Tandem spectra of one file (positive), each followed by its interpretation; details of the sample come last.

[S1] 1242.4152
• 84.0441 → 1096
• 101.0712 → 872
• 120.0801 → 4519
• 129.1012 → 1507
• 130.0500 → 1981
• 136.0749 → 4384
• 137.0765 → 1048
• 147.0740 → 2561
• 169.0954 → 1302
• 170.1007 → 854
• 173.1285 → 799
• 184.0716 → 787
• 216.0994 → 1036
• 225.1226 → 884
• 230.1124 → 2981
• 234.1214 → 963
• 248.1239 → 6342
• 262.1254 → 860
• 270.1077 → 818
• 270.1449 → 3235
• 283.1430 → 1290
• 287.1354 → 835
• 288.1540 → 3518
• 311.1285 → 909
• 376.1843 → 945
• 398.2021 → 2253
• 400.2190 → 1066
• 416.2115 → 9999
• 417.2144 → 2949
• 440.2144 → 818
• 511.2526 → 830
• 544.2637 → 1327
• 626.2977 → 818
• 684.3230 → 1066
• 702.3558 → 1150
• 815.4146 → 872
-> Small ions: 101.0712 C4H9N2O+. Elutes at 361 s.

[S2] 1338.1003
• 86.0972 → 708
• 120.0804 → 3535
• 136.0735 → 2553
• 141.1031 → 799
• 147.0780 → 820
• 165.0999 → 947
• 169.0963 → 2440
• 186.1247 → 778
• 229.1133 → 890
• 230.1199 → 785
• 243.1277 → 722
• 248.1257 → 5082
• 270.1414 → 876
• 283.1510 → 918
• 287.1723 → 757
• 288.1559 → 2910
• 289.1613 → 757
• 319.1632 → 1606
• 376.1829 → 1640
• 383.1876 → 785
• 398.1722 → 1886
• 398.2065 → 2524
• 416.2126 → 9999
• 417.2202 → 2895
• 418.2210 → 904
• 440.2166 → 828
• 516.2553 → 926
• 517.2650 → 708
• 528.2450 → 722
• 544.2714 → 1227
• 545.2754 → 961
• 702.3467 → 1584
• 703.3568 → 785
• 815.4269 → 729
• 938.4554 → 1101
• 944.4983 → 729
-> Small ions: 141.1031 C7H13N2O+, 120.0804 C8H10N+, 86.0972 C5H12N+. Possible markers: 120.0804 (phenylalanine immonium). Elutes at 373 s.

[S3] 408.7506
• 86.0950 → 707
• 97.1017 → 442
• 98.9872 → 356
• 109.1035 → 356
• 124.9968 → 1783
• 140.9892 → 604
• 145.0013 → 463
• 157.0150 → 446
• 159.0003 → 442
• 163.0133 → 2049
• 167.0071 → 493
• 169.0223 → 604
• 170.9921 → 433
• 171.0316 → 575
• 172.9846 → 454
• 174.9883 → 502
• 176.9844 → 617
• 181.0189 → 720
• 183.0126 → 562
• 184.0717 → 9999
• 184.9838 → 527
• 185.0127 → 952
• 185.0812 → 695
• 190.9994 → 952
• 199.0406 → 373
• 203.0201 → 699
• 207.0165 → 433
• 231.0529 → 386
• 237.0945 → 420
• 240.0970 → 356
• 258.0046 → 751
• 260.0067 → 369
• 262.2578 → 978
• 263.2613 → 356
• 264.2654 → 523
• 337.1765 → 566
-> Small ions: 169.0223 C6H5N2O4+, 86.0950 C5H12N+. Elutes at 504 s.

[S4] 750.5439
• 105.0714 → 313
• 124.9994 → 171
• 128.0620 → 244
• 131.0842 → 283
• 133.1021 → 311
• 135.1192 → 388
• 147.1140 → 270
• 149.1288 → 216
• 163.1111 → 196
• 163.1488 → 211
• 184.0716 → 9999
• 185.0756 → 939
• 186.0773 → 311
• 199.1503 → 237
• 201.1631 → 382
• 203.1773 → 306
• 211.1447 → 201
• 266.2854 → 229
• 294.3167 → 235
• 307.2891 → 253
• 359.2558 → 1712 C23H35O3+
• 360.2599 → 272
• 361.2721 → 1388 C23H37O3+
• 364.2603 → 265
• 387.2903 → 1494
• 388.2863 → 237
• 389.2939 → 268
• 390.2518 → 186
• 392.2958 → 358
• 568.5016 → 1921
• 569.5098 → 436
• 610.5369 → 201
• 611.5248 → 471
• 692.4991 → 894 C40H71NO6P+ loss of C3H6O
• 693.4852 → 456 C40H70O7P+ loss of C3H7N
• 747.6030 → 270
-> The ion is C43H77NO7P+. Class: Glycerophospholipids. This scan alone may not settle the call. (p = 0.98). Elutes at 533 s.

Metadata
Organism: Homo sapiens
Acquired on: maXis
Material: plasma
Project: S aureus infection biomarkers
